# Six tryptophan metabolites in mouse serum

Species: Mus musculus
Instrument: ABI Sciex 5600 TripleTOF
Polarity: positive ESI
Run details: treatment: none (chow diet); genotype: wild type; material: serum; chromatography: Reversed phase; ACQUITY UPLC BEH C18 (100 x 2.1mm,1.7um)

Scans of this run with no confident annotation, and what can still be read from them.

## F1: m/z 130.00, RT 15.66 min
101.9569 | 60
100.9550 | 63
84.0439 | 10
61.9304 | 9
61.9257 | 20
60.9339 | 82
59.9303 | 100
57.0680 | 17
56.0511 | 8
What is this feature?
Likely inorganic or metal-containing ion. (p = 0.80)

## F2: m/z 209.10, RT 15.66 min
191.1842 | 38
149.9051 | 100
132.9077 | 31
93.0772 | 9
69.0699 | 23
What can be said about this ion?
Likely inorganic or metal-containing ion. This scan alone may not settle the call. (p = 0.78)

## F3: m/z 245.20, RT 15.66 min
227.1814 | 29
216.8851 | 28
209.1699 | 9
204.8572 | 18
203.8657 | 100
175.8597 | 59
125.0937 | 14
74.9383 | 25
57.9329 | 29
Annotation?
Likely inorganic or metal-containing ion. (p = 0.80)

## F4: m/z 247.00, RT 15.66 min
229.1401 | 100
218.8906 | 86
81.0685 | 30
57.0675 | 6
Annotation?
Likely inorganic or metal-containing ion. This scan alone may not settle the call. (p = 0.78)

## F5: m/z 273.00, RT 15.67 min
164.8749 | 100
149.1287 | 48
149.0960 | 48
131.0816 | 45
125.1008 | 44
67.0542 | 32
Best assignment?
Likely inorganic or metal-containing ion. This scan alone may not settle the call. (p = 0.78)

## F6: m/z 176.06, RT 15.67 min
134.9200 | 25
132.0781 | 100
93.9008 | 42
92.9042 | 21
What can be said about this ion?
Likely inorganic or metal-containing ion. This scan alone may not settle the call. (p = 0.78)

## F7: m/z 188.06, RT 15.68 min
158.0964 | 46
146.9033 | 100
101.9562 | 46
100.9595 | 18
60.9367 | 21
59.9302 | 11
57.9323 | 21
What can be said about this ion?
Likely inorganic or metal-containing ion. This scan alone may not settle the call. (p = 0.78)

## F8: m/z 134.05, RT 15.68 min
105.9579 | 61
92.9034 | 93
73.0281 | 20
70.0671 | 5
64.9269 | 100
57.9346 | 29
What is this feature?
Likely inorganic or metal-containing ion. (p = 0.80)

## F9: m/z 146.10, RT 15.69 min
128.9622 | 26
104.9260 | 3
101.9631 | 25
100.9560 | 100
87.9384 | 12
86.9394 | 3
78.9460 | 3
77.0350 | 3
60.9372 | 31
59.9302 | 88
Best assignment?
Likely inorganic or metal-containing ion. (p = 0.80)

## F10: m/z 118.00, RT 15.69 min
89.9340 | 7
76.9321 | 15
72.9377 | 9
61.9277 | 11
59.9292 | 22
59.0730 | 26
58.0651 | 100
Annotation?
Likely inorganic or metal-containing ion. This scan alone may not settle the call. (p = 0.78)

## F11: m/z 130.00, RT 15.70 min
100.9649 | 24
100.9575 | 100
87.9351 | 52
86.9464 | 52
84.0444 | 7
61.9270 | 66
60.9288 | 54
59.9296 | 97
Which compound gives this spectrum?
Likely inorganic or metal-containing ion. (p = 0.80)

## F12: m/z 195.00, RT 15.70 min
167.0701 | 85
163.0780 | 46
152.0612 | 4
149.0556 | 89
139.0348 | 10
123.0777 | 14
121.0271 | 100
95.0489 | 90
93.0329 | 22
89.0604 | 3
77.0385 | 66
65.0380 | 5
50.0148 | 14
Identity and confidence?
Not annotated.

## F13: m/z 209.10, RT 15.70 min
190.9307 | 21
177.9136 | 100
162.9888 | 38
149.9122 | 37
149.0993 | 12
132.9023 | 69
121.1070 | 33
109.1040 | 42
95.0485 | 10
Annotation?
Likely inorganic or metal-containing ion. This scan alone may not settle the call. (p = 0.78)

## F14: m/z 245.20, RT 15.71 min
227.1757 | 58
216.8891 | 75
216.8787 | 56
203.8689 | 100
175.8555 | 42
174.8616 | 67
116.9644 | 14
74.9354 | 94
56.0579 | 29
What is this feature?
Likely inorganic or metal-containing ion. This scan alone may not settle the call. (p = 0.78)

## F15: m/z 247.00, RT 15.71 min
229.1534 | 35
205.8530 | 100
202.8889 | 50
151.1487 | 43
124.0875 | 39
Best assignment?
Likely inorganic or metal-containing ion. This scan alone may not settle the call. (p = 0.78)

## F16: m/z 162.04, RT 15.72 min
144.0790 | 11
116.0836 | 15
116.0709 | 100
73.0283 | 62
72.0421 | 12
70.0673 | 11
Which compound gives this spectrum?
By mass alone: 73.0283 C3H5O2+.

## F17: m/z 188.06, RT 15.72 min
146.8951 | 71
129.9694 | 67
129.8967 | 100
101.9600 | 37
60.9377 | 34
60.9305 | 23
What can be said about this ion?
Likely inorganic or metal-containing ion. (p = 0.80)

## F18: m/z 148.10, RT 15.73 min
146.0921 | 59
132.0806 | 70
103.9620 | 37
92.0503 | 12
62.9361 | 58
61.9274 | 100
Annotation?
Likely inorganic or metal-containing ion. This scan alone may not settle the call. (p = 0.78)

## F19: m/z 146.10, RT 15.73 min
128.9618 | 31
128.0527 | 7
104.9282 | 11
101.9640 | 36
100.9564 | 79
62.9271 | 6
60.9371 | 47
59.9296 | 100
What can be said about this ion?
Likely inorganic or metal-containing ion. (p = 0.80)

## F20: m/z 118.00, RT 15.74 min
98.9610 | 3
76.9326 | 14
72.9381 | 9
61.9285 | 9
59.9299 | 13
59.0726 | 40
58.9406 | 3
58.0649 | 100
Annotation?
Likely inorganic or metal-containing ion. This scan alone may not settle the call. (p = 0.78)

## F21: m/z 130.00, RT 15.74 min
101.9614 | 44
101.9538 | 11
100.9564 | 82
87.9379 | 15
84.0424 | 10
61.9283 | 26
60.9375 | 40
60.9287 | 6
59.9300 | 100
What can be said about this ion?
Likely inorganic or metal-containing ion. (p = 0.80)

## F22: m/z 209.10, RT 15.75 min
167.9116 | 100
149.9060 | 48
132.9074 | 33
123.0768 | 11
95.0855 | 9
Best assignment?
Likely inorganic or metal-containing ion. This scan alone may not settle the call. (p = 0.78)

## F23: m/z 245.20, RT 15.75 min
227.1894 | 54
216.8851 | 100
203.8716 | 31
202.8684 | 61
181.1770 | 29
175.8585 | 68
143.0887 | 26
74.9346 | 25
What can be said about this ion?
Likely inorganic or metal-containing ion. This scan alone may not settle the call. (p = 0.78)

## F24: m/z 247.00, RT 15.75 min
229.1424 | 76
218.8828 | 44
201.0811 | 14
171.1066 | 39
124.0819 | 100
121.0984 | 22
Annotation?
Likely inorganic or metal-containing ion. This scan alone may not settle the call. (p = 0.78)

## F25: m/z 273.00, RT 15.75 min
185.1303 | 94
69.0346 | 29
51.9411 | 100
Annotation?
Likely inorganic or metal-containing ion. This scan alone may not settle the call. (p = 0.78)
